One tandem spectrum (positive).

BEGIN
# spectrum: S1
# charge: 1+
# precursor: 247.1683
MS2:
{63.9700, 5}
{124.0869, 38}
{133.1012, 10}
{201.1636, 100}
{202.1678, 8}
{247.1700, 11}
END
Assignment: Tentative composition C16H23O2+. It comes off at 457 s.
Candidates for C16H22O2 [M+H]+, with the chance of each: 2-[4-[(1R,2R)-2-methylcyclohexyl]phenyl]propanoic acid, CC(C(=O)O)c1ccc(C2CCCCC2C)cc1: 0.09; CC1CC2CC1C1C2C2CC1C1(CCOC1=O)C2: 0.07; none of these: 0.84
Peak assignments: 247.1700 C16H23O2+ (precursor); 201.1636 C15H21+ (CH2O2 lost); 133.1012 C10H13+ (C6H10O2 lost)

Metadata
Organism or sample type: Rattus
MS platform: Q Exactive
Preparation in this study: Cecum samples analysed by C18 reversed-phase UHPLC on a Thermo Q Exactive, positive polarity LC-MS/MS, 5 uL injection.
Material: cecum
Method: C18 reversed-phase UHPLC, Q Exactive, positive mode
Data set: SEED - Rat Cecum
Tags: SEED, CMI, rat, cecum
